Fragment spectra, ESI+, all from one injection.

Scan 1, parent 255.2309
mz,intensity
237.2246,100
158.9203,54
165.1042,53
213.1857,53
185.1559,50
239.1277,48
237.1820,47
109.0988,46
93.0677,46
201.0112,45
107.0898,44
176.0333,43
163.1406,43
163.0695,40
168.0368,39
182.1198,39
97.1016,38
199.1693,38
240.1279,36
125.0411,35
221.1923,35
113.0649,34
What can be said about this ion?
Best ion formula, uncertain: C16H31O2+. Some main peaks are unassigned, so the spectrum may be mixed. It comes off at 6.0 min.

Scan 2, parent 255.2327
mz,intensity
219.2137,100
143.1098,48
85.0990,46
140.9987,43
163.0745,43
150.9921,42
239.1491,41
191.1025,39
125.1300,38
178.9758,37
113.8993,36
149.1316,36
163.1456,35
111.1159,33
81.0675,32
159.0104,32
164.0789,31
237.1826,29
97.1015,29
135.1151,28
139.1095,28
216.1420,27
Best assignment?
Best ion formula, uncertain: C16H31O2+. Some main peaks are unassigned, so the spectrum may be mixed. It comes off at 6.0 min.

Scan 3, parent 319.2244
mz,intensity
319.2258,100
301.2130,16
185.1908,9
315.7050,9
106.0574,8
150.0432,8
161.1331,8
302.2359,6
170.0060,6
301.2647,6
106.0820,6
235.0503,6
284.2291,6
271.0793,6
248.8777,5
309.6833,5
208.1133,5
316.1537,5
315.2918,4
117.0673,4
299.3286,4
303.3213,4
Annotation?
Best ion formula, uncertain: C20H31O3+. This scan alone may not settle the call. It comes off at 6.1 min.

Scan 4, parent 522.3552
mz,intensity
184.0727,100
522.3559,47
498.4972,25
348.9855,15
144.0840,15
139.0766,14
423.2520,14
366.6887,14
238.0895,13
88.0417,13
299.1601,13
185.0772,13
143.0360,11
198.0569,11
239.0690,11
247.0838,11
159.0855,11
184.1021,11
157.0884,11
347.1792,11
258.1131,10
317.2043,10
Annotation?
Best ion formula, uncertain: C26H53NO7P+. It comes off at 6.1 min.

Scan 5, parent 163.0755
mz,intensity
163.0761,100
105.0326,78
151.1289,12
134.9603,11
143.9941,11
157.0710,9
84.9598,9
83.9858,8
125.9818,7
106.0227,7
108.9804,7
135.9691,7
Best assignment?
Ion C10H11O2+, likely [M+H]+ of C10H10O2; structure open. (p = 0.85). It comes off at 6.2 min.
Ranked candidates for C10H10O2 [M+H]+: 0.27 Benzoylacetone, CC(=O)CC(=O)c1ccccc1; 0.12 1-(7-methoxycyclohepta-1,3,4,6-tetraen-1-yl)ethanone, COC1=CC=C=CC=C1C(C)=O; 0.07 Allyl benzoate, C=CCOC(=O)c1ccccc1; 0.54 other
Annotated peaks: 105.0326 C7H5O+; 163.0761 C10H11O2+ (precursor)

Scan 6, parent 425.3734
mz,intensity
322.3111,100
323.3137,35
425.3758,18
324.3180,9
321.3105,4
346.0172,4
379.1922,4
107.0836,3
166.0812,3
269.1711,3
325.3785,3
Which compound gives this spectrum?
[M+H]+ of C25H48N2O3; a weak lead is CCCCCCCCC=CCCCCCCCC(=O)NCCC[N+](C)(C)CC(=O)[O-] or something close to it. This scan alone may not settle the call. (p = 0.52). It comes off at 6.2 min.
Ranked candidates: 0.52 CCCCCCCCC=CCCCCCCCC(=O)NCCC[N+](C)(C)CC(=O)[O-] as [M+H]+; 0.07 CCCCCCCCC=CCCCCCCCC(=O)NCCC[N+](C)(C)CC(=O)O as [M]+; 0.41 other
Annotated peaks: 322.3111 C21H40NO+; 425.3758 C25H49N2O3+ (precursor)

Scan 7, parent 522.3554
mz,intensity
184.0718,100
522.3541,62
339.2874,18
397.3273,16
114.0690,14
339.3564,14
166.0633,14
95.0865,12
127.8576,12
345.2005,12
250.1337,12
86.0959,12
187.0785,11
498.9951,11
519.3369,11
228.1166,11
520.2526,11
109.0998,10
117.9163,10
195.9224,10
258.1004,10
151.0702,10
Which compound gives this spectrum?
Best ion formula, uncertain: C26H53NO7P+. Class: Glycerophospholipids. (p = 0.59). It comes off at 6.1 min.
Annotated peaks: 86.0959 C5H12N+; 95.0865 C7H11+; 109.0998 C8H13+; 166.0633 C5H13NO3P+; 184.0718 C5H15NO4P+; 258.1004 C12H19O4P+•; 339.2874 C21H39O3+

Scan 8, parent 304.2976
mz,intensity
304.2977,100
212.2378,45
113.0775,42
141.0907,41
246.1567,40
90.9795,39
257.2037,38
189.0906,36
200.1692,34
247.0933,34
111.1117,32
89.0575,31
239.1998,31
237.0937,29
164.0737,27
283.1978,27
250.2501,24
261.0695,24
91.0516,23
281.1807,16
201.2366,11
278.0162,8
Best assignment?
Best ion formula, uncertain: C21H38N+. This scan alone may not settle the call. Some main peaks are unassigned, so the spectrum may be mixed. It comes off at 6.0 min.

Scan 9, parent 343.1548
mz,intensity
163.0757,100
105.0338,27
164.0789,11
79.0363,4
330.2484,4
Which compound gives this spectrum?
[M+H]+ of C20H22O5; a weak lead is Di(propylene glycol) dibenzoate, CC(COCC(C)OC(=O)c1ccccc1)OC(=O)c1ccccc1 or something close to it. This scan alone may not settle the call. (p = 0.66). It comes off at 6.2 min.
Ranked candidates for C20H22O5 [M+H]+: 0.33 Di(propylene glycol) dibenzoate, CC(COCC(C)OC(=O)c1ccccc1)OC(=O)c1ccccc1; 0.15 2-(2-benzoyloxypropoxy)propyl benzoate, CC(COC(=O)c1ccccc1)OCC(C)OC(=O)c1ccccc1; 0.08 3-(3-benzoyloxypropoxy)propyl benzoate, O=C(OCCCOCCCOC(=O)c1ccccc1)c1ccccc1; 0.04 3-(2-benzoyloxypropoxy)propyl benzoate, CC(COCCCOC(=O)c1ccccc1)OC(=O)c1ccccc1; 0.40 other
Annotated peaks: 105.0338 C7H5O+; 163.0757 C10H11O2+

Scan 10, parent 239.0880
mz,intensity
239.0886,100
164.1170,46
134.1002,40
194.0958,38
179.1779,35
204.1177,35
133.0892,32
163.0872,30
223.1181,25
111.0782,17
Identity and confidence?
The ion is C10H16NaO5+. Another ion of the same compound would help confirm this. Some main peaks are unassigned, so the spectrum may be mixed. It comes off at 6.0 min.

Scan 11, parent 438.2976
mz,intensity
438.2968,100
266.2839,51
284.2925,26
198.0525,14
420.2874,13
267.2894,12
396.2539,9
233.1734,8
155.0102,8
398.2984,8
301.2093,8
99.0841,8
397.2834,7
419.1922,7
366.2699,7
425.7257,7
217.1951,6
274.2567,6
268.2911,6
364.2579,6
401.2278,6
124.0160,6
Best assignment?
Probably LPE O-16:1, C21H44NO6P, as [M+H]+. It comes off at 6.2 min.

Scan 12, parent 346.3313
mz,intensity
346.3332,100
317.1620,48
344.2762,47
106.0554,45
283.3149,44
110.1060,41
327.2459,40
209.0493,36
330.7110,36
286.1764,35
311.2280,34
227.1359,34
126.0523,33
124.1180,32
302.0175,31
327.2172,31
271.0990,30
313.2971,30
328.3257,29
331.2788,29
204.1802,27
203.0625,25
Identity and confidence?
Best ion formula, uncertain: C20H44NO3+. Some main peaks are unassigned, so the spectrum may be mixed. It comes off at 6.1 min.

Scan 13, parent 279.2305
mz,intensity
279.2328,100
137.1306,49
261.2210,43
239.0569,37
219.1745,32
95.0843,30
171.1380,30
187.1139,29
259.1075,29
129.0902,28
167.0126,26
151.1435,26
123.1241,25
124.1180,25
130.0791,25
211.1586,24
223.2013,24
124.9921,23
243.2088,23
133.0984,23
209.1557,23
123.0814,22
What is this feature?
Best ion formula, uncertain: C18H31O2+. Some main peaks are unassigned, so the spectrum may be mixed. It comes off at 6.1 min.

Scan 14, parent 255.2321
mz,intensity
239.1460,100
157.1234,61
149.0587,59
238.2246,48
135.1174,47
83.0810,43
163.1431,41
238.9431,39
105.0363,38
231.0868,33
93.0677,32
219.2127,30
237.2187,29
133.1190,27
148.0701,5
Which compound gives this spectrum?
Best ion formula, uncertain: C16H31O2+. Some main peaks are unassigned, so the spectrum may be mixed. It comes off at 6.1 min.

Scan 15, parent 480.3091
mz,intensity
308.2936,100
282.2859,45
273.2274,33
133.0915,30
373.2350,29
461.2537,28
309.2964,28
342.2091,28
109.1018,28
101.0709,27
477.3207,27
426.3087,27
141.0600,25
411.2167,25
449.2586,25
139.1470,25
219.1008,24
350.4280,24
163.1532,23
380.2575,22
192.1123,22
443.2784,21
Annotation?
Best ion formula, uncertain: C23H47NO7P+. It comes off at 6.1 min.

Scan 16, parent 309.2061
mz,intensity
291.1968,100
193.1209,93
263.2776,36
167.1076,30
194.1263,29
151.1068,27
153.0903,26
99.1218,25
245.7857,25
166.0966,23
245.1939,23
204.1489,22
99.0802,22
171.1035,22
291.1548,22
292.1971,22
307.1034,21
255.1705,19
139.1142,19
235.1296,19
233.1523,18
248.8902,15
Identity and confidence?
A weak lead: FA 18:4;O2, C18H28O4, [M+H]+. It comes off at 6.0 min.

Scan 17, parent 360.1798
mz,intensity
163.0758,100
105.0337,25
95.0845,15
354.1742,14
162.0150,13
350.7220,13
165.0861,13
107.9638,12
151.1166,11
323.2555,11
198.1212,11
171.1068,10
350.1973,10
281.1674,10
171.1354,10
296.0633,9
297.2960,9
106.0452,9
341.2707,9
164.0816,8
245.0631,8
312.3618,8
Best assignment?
Best ion formula, uncertain: C20H26NO5+. (p = 0.82). It comes off at 6.2 min.
Annotated peaks: 95.0845 C7H11+; 105.0337 C7H5O+; 163.0758 C10H11O2+

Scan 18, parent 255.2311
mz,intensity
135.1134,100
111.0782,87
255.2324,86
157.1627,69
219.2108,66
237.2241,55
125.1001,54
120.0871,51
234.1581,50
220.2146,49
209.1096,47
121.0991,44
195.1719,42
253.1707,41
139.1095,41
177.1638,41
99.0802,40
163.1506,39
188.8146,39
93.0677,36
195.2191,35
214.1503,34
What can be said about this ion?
Best ion formula, uncertain: C16H31O2+. Some main peaks are unassigned, so the spectrum may be mixed. It comes off at 6.0 min.

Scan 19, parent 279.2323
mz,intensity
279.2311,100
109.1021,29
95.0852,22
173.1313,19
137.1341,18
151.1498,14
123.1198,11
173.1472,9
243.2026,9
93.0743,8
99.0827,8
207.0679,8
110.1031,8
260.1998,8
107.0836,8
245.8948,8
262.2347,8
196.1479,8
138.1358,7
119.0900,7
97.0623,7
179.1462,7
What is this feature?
The ion is C18H31O2+. It comes off at 6.2 min.

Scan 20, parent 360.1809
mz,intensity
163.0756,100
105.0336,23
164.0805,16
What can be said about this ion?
The ion is C20H26NO5+. This scan alone may not settle the call. (p = 0.91). It comes off at 6.2 min.
Annotated peaks: 105.0336 C7H5O+; 163.0756 C10H11O2+

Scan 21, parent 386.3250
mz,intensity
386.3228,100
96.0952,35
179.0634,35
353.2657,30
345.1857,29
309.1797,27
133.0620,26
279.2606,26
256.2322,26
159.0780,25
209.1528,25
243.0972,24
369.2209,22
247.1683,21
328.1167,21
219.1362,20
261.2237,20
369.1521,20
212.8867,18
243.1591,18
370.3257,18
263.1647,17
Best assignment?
Best ion formula, uncertain: C22H44NO4+. This scan alone may not settle the call. Some main peaks are unassigned, so the spectrum may be mixed. It comes off at 6.1 min.

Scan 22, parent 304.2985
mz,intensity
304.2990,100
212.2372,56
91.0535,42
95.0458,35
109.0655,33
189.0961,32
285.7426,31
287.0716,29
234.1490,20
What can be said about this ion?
Best ion formula, uncertain: C21H38N+. It comes off at 6.0 min.

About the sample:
Source given for the study: Homo sapiens
Instrument: maXis
Preparation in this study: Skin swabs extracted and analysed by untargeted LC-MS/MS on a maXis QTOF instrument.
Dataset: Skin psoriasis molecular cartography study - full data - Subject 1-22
Tags: Skin, Psoriasis
